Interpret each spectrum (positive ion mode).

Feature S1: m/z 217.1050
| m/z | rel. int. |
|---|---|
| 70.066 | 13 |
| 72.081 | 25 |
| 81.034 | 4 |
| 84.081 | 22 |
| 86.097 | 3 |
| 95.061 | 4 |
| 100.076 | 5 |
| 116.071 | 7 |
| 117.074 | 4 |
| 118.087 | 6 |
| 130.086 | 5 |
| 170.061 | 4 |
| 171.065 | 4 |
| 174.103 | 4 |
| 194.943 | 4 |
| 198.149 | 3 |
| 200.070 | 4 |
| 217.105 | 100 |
Best ion formula, uncertain: C13H14NO2+. What was isolated is the M+1 isotope of that ion. Confidence 0.69. Elutes at 33 s.

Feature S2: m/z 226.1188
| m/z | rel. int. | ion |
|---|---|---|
| 55.055 | 28 | C4H7+ (C6H9N3O3 lost) |
| 70.066 | 51 | C4H8N+ (C6H8N2O3 lost) |
| 82.066 | 19 | C5H8N+ (C5H8N2O3 lost) |
| 84.045 | 20 | C4H6NO+ (C6H10N2O2 lost) |
| 84.081 | 71 | C5H10N+ (C5H6N2O3 lost) |
| 101.060 | 43 | C5H9O2+ (C5H7N3O lost) |
| 110.072 | 14 | C5H8N3+ (C5H8O3 lost) |
| 116.071 | 30 | C5H10NO2+ (C5H6N2O lost) |
| 125.071 | 32 | C6H9N2O+ (C4H7NO2 lost) |
| 126.055 | 76 | C6H8NO2+ (C4H8N2O lost) |
| 179.118 | 14 |  |
| 180.065 | 16 | C9H10NO3+ (CH6N2 lost) |
| 180.114 | 51 | C9H14N3O+ (CH2O2 lost) |
| 198.124 | 15 | C9H16N3O2+ (CO lost) |
| 207.113 | 100 |  |
| 208.116 | 23 |  |
| 209.092 | 19 | C10H13N2O3+ (NH3 lost) |
| 226.121 | 65 | C10H16N3O3+ (precursor) |
Best ion formula, uncertain: C10H16N3O3+. Confidence 0.85. Elutes at 33 s.
Ranked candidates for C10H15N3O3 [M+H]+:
His-C4:0, CCCC(=O)NC(Cc1ncc[nH]1)C(=O)O, p=0.10
not listed, p=0.90

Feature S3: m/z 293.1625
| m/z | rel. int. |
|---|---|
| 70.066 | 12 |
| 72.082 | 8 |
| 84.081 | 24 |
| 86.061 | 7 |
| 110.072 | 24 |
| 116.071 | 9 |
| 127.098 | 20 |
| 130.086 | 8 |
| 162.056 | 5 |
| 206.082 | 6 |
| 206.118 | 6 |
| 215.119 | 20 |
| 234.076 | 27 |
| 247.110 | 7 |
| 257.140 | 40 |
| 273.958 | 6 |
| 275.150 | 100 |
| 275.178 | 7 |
By mass alone: 130.086 C6H12NO2+, 116.071 C5H10NO2+, 86.061 C4H8NO+, 84.081 C5H10N+. Elutes at 39 s.

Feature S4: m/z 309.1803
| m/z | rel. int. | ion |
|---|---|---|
| 69.904 | 6 |  |
| 70.066 | 27 | C4H8N+ |
| 72.082 | 7 | C4H10N+ |
| 84.081 | 41 | C5H10N+ |
| 86.097 | 17 | C5H12N+ |
| 116.070 | 12 | C5H10NO2+ (C11H15NO2 lost) |
| 130.087 | 15 | C6H12NO2+ (C10H13NO2 lost) |
| 169.009 | 6 |  |
| 219.276 | 6 |  |
| 309.181 | 100 | C16H25N2O4+ (precursor) |
Best ion formula, uncertain: C16H25N2O4+. Confidence 0.67. Elutes at 41 s.

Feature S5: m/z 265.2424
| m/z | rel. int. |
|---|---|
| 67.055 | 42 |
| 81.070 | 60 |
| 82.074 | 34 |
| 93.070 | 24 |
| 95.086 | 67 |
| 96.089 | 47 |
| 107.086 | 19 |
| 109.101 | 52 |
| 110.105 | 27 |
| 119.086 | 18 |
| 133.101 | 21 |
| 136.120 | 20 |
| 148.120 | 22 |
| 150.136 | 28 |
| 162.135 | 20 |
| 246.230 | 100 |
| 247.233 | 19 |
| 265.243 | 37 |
Unassigned. Elutes at 392 s.

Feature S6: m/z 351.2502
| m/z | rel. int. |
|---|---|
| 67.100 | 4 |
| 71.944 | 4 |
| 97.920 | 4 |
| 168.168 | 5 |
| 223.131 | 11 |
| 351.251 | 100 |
Best ion formula, uncertain: C19H36NaO4+. Elutes at 408 s.

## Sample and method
Organism or sample type: Rattus norvegicus
Mass spectrometer: Q Exactive
Study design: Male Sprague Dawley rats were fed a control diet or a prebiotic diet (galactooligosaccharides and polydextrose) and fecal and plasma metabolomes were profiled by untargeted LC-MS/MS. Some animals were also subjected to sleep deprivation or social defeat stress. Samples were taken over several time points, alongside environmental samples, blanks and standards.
Treatment: prebiotic diet (GOS and polydextrose)
Strain: Sprague Dawley
Material: feces
Method: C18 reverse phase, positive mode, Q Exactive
Latitude and longitude as deposited: 42.06 N, 87.67 W
Extract: methanol-water methanol-water (1:1)
Time: time point 1
Study: ONR Primary - Stool and Plasma
